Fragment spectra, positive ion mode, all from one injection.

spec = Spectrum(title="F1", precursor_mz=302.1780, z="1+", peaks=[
    (81.0702, 7.0, "C6H9+"),
    (83.0859, 6.8, "C6H11+"),
    (85.1015, 7.1, "C6H13+"),
    (88.0758, 73.8, "C4H10NO+"),
    (93.0700, 8.9, "C7H9+"),
    (95.0857, 8.1, "C7H11+"),
    (99.0808, 5.6, "C6H11O+"),
    (102.0915, 24.4, "C5H12NO+"),
    (104.0529, 17.2, "C4H10NS+"),
    (105.0705, 4.6, "C8H9+"),
    (106.0863, 54.3, "C4H12NO2+"),
    (107.0855, 9.7, "C8H11+"),
    (109.1015, 4.6, "C8H13+"),
    (113.0425, 5.4, "C6H9S+"),
    (119.0860, 5.5, "C9H11+"),
    (127.0577, 11.0, "C7H11S+"),
    (133.0319, 11.2, "C5H9O2S+"),
    (133.1017, 4.2, "C10H13+"),
    (135.1169, 10.8, "C10H15+"),
    (150.0584, 25.6, "C5H12NO2S+"),
    (157.1044, 10.2, "C9H17S+"),
    (168.0819, 5.7),
    (169.1047, 100.0, "C10H17S+"),
    (186.1314, 30.6, "C10H20NS+"),
    (210.0923, 4.7),
    (215.1103, 66.7, "C11H19O2S+ loss of C4H9NO"),
    (232.1368, 38.1, "C11H22NO2S+ loss of C4H6O"),
    (239.2019, 5.6),
    (242.1173, 12.7),
    (254.1752, 8.1, "C14H24NO3+ loss of CH4S"),
    (256.1731, 18.4, "C14H26NOS+ loss of CH2O2"),
    (258.2792, 7.1),
    (284.2948, 61.5)
])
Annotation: Ion C15H28NO3S+, likely [M+H]+ of C15H27NO3S; structure open. Likely class: Carboxylic acids and derivatives. It comes off at 578 s.

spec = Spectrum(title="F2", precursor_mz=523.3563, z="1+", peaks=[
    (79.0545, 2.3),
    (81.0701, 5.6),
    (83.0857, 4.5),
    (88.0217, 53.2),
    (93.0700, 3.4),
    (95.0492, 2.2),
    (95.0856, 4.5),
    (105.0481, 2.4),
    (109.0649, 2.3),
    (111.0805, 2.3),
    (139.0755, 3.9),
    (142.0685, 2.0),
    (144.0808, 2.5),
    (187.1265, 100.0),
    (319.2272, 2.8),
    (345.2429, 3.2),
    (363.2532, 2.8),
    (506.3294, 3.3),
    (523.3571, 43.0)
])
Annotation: Candidate ion formulas, none certain: C29H51N2O4S+, score 0.80. Assuming C29H51N2O4S+: assigned ions: 187.1265 C9H19N2S+, 95.0856 C7H11+, 88.0217 C3H6NS+, 83.0857 C6H11+, 81.0701 C6H9+. It comes off at 580 s.

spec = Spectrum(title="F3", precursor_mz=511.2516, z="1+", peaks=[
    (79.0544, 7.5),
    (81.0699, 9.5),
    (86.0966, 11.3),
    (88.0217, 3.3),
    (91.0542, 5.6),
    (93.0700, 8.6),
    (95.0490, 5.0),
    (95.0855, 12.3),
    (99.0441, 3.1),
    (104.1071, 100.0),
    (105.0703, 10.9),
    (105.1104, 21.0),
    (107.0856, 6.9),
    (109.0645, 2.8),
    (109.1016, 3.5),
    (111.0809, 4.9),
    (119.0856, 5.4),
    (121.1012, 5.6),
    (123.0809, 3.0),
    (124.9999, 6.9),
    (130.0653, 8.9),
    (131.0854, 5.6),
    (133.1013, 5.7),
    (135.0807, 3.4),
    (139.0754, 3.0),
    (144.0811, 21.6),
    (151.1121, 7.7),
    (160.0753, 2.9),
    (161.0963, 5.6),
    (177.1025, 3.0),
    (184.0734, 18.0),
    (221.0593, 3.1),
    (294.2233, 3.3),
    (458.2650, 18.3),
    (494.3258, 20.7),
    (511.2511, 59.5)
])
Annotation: Small ions: 151.1121 C10H15O+, 144.0811 C10H10N+, 133.1013 C10H13+, 131.0854 C10H11+, 130.0653 C9H8N+, 121.1012 C9H13+, 119.0856 C9H11+, 107.0856 C8H11+, 105.0703 C8H9+, 104.1071 C5H14NO+, 95.0855 C7H11+, 93.0700 C7H9+, 91.0542 C7H7+, 86.0966 C5H12N+, 81.0699 C6H9+, 79.0544 C6H7+. It comes off at 589 s.

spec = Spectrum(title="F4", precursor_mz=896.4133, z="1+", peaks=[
    (87.0442, 11.5, "C4H7O2+"),
    (155.0704, 100.0, "C8H11O3+"),
    (173.0810, 10.2, "C8H13O4+"),
    (191.0913, 2.3),
    (241.1072, 15.2, "C12H17O5+"),
    (259.1178, 14.6, "C12H19O6+"),
    (277.1285, 2.9),
    (327.1460, 3.8),
    (345.1549, 11.3, "C16H25O8+"),
    (431.1929, 4.2, "C20H31O10+")
])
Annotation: [M+NH4]+ of C40H62O21, probably CC(O)CC(=O)OC(C)CC(=O)OC(C)CC(=O)OC(C)CC(=O)OC(C)CC(=O)OC(C)CC(=O)OC(C)CC(=O)OC(C)CC(=O)OC(C)CC(=O)OC(C)CC(=O)O. Likely class: Carboxylic acids and derivatives. It comes off at 590 s.
Possible structures for C40H62O21 [M+NH4]+ (probability): CC(O)CC(=O)OC(C)CC(=O)OC(C)CC(=O)OC(C)CC(=O)OC(C)CC(=O)OC(C)CC(=O)OC(C)CC(=O)OC(C)CC(=O)OC(C)CC(=O)OC(C)CC(=O)O, p=0.72; none of these, p=0.28

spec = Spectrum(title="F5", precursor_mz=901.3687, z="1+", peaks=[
    (86.0733, 2.5),
    (91.0545, 3.0),
    (144.0811, 3.4),
    (164.0868, 2.5),
    (195.0628, 45.8, "C8H12NaO4+"),
    (213.0732, 5.7, "C8H14NaO5+"),
    (262.2536, 4.4),
    (281.0995, 84.2, "C12H18NaO6+"),
    (299.1096, 10.5, "C12H20NaO7+"),
    (308.8909, 3.1),
    (314.0131, 2.3),
    (333.2763, 2.9),
    (367.1365, 43.9, "C16H24NaO8+"),
    (385.1467, 4.9, "C16H26NaO9+"),
    (453.1743, 26.6),
    (471.1826, 10.9),
    (500.4804, 8.8),
    (518.4945, 9.6),
    (539.2073, 11.8),
    (557.2217, 3.6),
    (625.2469, 5.3),
    (643.2509, 9.2),
    (695.4588, 3.1),
    (711.2839, 11.2),
    (797.3102, 4.5, "C34H53O21+"),
    (901.3687, 100.0, "C40H62NaO21+ precursor")
])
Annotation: [M+Na]+ of C40H62O21, probably CC(O)CC(=O)OC(C)CC(=O)OC(C)CC(=O)OC(C)CC(=O)OC(C)CC(=O)OC(C)CC(=O)OC(C)CC(=O)OC(C)CC(=O)OC(C)CC(=O)OC(C)CC(=O)O. Likely class: Carboxylic acids and derivatives. It comes off at 590 s.
Possible structures for C40H62O21 [M+Na]+ (probability): CC(O)CC(=O)OC(C)CC(=O)OC(C)CC(=O)OC(C)CC(=O)OC(C)CC(=O)OC(C)CC(=O)OC(C)CC(=O)OC(C)CC(=O)OC(C)CC(=O)OC(C)CC(=O)O, p=0.76; none of these, p=0.24

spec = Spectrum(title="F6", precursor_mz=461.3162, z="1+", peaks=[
    (79.0545, 20.2, "C6H7+"),
    (81.0701, 20.4, "C6H9+"),
    (91.0543, 26.2, "C7H7+"),
    (93.0699, 27.4, "C7H9+"),
    (95.0855, 14.1, "C7H11+"),
    (105.0699, 23.0, "C8H9+"),
    (107.0856, 17.4, "C8H11+"),
    (109.1012, 9.1, "C8H13+"),
    (117.0699, 29.1, "C9H9+"),
    (119.0856, 24.2, "C9H11+"),
    (121.1012, 14.5, "C9H13+"),
    (129.0700, 11.2, "C10H9+"),
    (130.0653, 4.8, "C9H8N+"),
    (131.0856, 26.7, "C10H11+"),
    (133.1012, 22.0, "C10H13+"),
    (135.1169, 7.4, "C10H15+"),
    (143.0856, 11.5, "C11H11+"),
    (144.0809, 100.0, "C10H10N+"),
    (145.1013, 15.5, "C11H13+"),
    (147.1167, 8.0, "C11H15+"),
    (155.0858, 5.7, "C12H11+"),
    (157.1013, 10.9, "C12H13+"),
    (159.1169, 17.1, "C12H15+"),
    (161.0961, 4.8, "C11H13O+"),
    (161.1077, 8.4, "C10H13N2+"),
    (161.1325, 8.1, "C12H17+"),
    (169.1014, 5.3, "C13H13+"),
    (171.1169, 9.0, "C13H15+"),
    (173.1325, 11.4, "C13H17+"),
    (175.1121, 6.7, "C12H15O+"),
    (179.1067, 4.7, "C11H15O2+"),
    (185.1329, 5.7, "C14H17+"),
    (241.1950, 5.0, "C18H25+"),
    (301.2160, 20.8, "C20H29O2+"),
    (444.2907, 30.2, "C30H38NO2+ loss of NH3"),
    (447.3453, 6.1)
])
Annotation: Ion C30H41N2O2+, likely [M+H]+ of C30H40N2O2; structure open. It comes off at 591 s.

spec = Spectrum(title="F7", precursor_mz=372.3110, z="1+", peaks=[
    (79.0544, 8.5, "C6H7+"),
    (81.0701, 13.4, "C6H9+"),
    (85.0285, 100.0, "C4H5O2+"),
    (90.0552, 7.6, "C3H8NO2+"),
    (91.0541, 7.4, "C7H7+"),
    (95.0855, 10.4, "C7H11+"),
    (97.1011, 3.8),
    (99.0441, 86.7, "C5H7O2+"),
    (105.0700, 7.8, "C8H9+"),
    (107.0493, 7.0, "C7H7O+"),
    (107.0854, 6.3, "C8H11+"),
    (109.0650, 4.1, "C7H9O+"),
    (109.1013, 7.0, "C8H13+"),
    (117.0697, 5.4, "C9H9+"),
    (119.0854, 7.2, "C9H11+"),
    (121.1012, 9.8, "C9H13+"),
    (129.0550, 6.4, "C6H9O3+"),
    (129.0698, 4.0, "C10H9+"),
    (131.0855, 6.6, "C10H11+"),
    (133.1015, 6.9, "C10H13+"),
    (135.0438, 3.7),
    (135.0806, 5.6, "C9H11O+"),
    (139.0755, 5.0, "C8H11O2+"),
    (139.1117, 4.2, "C9H15O+"),
    (143.0857, 4.2, "C11H11+"),
    (145.1012, 6.8, "C11H13+"),
    (147.0806, 4.8, "C10H11O+"),
    (157.1017, 4.0, "C12H13+"),
    (159.1171, 3.8),
    (171.1171, 5.5, "C13H15+"),
    (185.1327, 4.8, "C14H17+"),
    (217.1440, 4.7, "C11H21O4+"),
    (313.2367, 13.1, "C18H33O4+ loss of C3H9N"),
    (319.2265, 4.7),
    (326.2115, 8.7),
    (354.3158, 15.8)
])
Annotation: Tentative composition C21H42NO4+. It comes off at 597 s.

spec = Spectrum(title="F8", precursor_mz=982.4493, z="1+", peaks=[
    (87.0442, 7.2, "C4H7O2+"),
    (104.1074, 2.3),
    (144.0805, 2.3),
    (155.0704, 100.0, "C8H11O3+"),
    (173.0808, 8.2, "C8H13O4+"),
    (241.1071, 19.1, "C12H17O5+"),
    (259.1168, 10.6, "C12H19O6+"),
    (327.1437, 2.9),
    (345.1549, 13.9, "C16H25O8+"),
    (362.2720, 2.0),
    (431.1914, 6.2, "C20H31O10+"),
    (889.6122, 2.0)
])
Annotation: Ion C44H72NO23+, likely [M+NH4]+ of C44H68O23; structure open. It comes off at 598 s.
Possible structures for C44H68O23 [M+NH4]+ (probability): CC(O)CC(=O)OC(C)CC(=O)OC(C)CC(=O)OC(C)CC(=O)OC(C)CC(=O)OC(C)CC(=O)OC(C)CC(=O)OC(C)CC(=O)OC(C)CC(=O)OC(C)CC(=O)OC(C)CC(=O)O (in silico), p=0.20; none of these, p=0.80

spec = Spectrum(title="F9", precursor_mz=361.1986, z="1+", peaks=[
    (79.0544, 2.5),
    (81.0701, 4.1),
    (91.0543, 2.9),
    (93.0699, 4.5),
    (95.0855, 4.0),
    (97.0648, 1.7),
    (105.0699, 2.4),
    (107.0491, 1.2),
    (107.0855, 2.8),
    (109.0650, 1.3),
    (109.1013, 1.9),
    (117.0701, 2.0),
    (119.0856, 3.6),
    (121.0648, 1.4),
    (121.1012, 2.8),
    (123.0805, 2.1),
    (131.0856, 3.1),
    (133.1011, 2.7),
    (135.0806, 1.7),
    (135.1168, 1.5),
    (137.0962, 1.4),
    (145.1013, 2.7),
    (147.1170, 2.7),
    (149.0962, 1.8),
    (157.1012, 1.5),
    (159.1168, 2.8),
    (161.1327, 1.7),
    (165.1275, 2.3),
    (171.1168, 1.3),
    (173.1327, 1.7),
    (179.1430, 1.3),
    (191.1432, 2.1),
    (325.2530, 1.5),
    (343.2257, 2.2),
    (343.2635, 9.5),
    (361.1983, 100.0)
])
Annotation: Small ions: 173.1327 C13H17+, 171.1168 C13H15+, 165.1275 C11H17O+, 161.1327 C12H17+, 159.1168 C12H15+, 157.1012 C12H13+, 149.0962 C10H13O+, 147.1170 C11H15+, 145.1013 C11H13+, 137.0962 C9H13O+, 135.1168 C10H15+, 135.0806 C9H11O+, 133.1011 C10H13+, 131.0856 C10H11+, 123.0805 C8H11O+, 121.1012 C9H13+, 121.0648 C8H9O+, 119.0856 C9H11+, 117.0701 C9H9+, 109.1013 C8H13+, 109.0650 C7H9O+, 107.0855 C8H11+, 107.0491 C7H7O+, 105.0699 C8H9+, 97.0648 C6H9O+, 95.0855 C7H11+, 93.0699 C7H9+, 91.0543 C7H7+, 81.0701 C6H9+, 79.0544 C6H7+. It comes off at 601 s.

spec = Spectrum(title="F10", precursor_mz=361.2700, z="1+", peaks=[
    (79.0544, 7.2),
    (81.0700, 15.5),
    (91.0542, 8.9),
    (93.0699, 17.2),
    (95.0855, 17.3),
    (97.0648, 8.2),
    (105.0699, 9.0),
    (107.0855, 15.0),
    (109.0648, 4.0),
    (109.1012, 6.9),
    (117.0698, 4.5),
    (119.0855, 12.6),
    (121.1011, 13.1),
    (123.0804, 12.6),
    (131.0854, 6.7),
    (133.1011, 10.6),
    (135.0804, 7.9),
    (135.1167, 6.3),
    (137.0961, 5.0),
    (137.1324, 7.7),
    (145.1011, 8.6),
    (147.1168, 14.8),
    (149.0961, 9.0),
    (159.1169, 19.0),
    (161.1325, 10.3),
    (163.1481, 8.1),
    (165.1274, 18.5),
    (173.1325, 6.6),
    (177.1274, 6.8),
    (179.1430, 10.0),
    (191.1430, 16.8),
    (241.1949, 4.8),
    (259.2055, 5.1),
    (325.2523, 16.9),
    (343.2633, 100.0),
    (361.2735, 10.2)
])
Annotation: Small ions: 165.1274 C11H17O+, 163.1481 C12H19+, 161.1325 C12H17+, 159.1169 C12H15+, 149.0961 C10H13O+, 147.1168 C11H15+, 145.1011 C11H13+, 137.1324 C10H17+, 137.0961 C9H13O+, 135.1167 C10H15+, 135.0804 C9H11O+, 133.1011 C10H13+, 131.0854 C10H11+, 123.0804 C8H11O+, 121.1011 C9H13+, 119.0855 C9H11+, 109.1012 C8H13+, 107.0855 C8H11+, 105.0699 C8H9+, 97.0648 C6H9O+, 95.0855 C7H11+, 93.0699 C7H9+, 91.0542 C7H7+, 81.0700 C6H9+, 79.0544 C6H7+. It comes off at 602 s.

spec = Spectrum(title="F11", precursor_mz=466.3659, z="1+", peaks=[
    (109.0051, 2.2),
    (150.0679, 2.7),
    (168.0786, 100.0, "C5H15NO3P+"),
    (448.3546, 13.0, "C24H51NO4P+ loss of H2O"),
    (466.3632, 62.1, "C24H53NO5P+ precursor")
])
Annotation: Tentative composition C24H53NO5P+. It comes off at 623 s.

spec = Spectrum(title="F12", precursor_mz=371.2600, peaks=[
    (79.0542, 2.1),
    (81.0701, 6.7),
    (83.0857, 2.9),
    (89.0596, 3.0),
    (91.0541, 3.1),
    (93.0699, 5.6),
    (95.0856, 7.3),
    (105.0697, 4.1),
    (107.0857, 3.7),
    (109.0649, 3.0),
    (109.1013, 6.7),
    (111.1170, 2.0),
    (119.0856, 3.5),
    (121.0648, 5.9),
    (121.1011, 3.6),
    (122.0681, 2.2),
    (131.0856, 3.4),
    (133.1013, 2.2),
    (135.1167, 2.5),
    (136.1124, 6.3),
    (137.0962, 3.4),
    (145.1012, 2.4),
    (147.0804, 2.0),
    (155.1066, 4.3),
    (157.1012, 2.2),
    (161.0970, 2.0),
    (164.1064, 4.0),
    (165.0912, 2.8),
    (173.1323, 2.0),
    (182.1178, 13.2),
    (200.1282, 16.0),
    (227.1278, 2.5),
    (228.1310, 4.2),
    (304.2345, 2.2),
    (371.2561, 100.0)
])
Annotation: Small ions: 157.1012 C12H13+, 145.1012 C11H13+, 137.0962 C9H13O+, 136.1124 C9H14N+, 135.1167 C10H15+, 133.1013 C10H13+, 131.0856 C10H11+, 121.1011 C9H13+, 121.0648 C8H9O+, 119.0856 C9H11+, 111.1170 C8H15+, 109.1013 C8H13+, 109.0649 C7H9O+, 107.0857 C8H11+, 105.0697 C8H9+, 95.0856 C7H11+, 93.0699 C7H9+, 91.0541 C7H7+, 89.0596 C4H9O2+, 83.0857 C6H11+, 81.0701 C6H9+, 79.0542 C6H7+. It comes off at 647 s.

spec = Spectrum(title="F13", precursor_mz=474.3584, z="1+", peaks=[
    (81.0701, 3.5),
    (95.0856, 4.1, "C7H11+"),
    (107.0850, 2.3),
    (109.1014, 4.1, "C8H13+"),
    (195.1381, 4.6, "C12H19O2+"),
    (297.1849, 3.2),
    (353.2480, 46.5),
    (377.3056, 11.2, "C24H41O3+ loss of C5H7NO"),
    (439.3211, 100.0, "C29H43O3+ loss of H2O + NH3")
])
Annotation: Ion C29H48NO4+, likely [M+NH4]+ of C29H44O4; structure open. It comes off at 671 s.

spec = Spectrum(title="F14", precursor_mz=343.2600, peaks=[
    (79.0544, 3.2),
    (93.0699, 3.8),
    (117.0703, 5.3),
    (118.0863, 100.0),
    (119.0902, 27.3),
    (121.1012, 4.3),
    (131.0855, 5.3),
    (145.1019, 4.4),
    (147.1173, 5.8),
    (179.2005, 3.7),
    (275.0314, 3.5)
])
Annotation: Candidate ion formulas, none certain: C18H35N2O4+, score 0.53. If right, neutral C18H34N2O4, [M+H]+. Assuming C18H35N2O4+: peaks explained: 147.1173 C11H15+, 145.1019 C11H13+, 131.0855 C10H11+, 121.1012 C9H13+, 118.0863 C5H12NO2+, 117.0703 C9H9+. It comes off at 678 s.

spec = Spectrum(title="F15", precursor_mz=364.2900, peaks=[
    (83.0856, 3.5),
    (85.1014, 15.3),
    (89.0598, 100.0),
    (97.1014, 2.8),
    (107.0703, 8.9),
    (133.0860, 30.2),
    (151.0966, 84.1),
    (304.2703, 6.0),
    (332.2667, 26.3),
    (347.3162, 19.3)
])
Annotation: Small ions: 133.0860 C6H13O3+, 107.0703 C4H11O3+, 89.0598 C4H9O2+, 85.1014 C6H13+. It comes off at 682 s.

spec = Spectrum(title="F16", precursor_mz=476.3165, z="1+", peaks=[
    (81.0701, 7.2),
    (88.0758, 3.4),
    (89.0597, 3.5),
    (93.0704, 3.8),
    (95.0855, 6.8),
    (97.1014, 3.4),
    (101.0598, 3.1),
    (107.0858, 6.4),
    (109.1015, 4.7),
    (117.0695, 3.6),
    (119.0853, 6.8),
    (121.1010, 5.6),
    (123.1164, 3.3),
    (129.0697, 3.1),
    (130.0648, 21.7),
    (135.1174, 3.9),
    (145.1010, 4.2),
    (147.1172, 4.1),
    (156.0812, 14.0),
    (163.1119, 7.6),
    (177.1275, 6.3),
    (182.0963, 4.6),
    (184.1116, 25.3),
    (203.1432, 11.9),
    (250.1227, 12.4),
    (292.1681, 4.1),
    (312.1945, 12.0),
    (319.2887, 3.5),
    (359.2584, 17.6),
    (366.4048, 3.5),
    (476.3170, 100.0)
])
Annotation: Candidate ion formulas, none certain: C31H42NO3+, score 0.78. If right, neutral C31H41NO3, [M+H]+. Assuming C31H42NO3+: fragments: 359.2584 C23H35O3+, 250.1227 C17H16NO+, 203.1432 C14H19O+, 184.1116 C13H14N+, 182.0963 C13H12N+, 177.1275 C12H17O+, 163.1119 C11H15O+, 156.0812 C11H10N+, 147.1172 C11H15+, 145.1010 C11H13+, 135.1174 C10H15+, 130.0648 C9H8N+, 129.0697 C10H9+, 123.1164 C9H15+, 121.1010 C9H13+, 119.0853 C9H11+, 117.0695 C9H9+, 109.1015 C8H13+, 107.0858 C8H11+, 101.0598 C5H9O2+, 97.1014 C7H13+, 95.0855 C7H11+, 93.0704 C7H9+, 88.0758 C4H10NO+, 81.0701 C6H9+. It comes off at 686 s.

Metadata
Source given for the study: environmental samples
Mass spectrometer: Q Exactive
Study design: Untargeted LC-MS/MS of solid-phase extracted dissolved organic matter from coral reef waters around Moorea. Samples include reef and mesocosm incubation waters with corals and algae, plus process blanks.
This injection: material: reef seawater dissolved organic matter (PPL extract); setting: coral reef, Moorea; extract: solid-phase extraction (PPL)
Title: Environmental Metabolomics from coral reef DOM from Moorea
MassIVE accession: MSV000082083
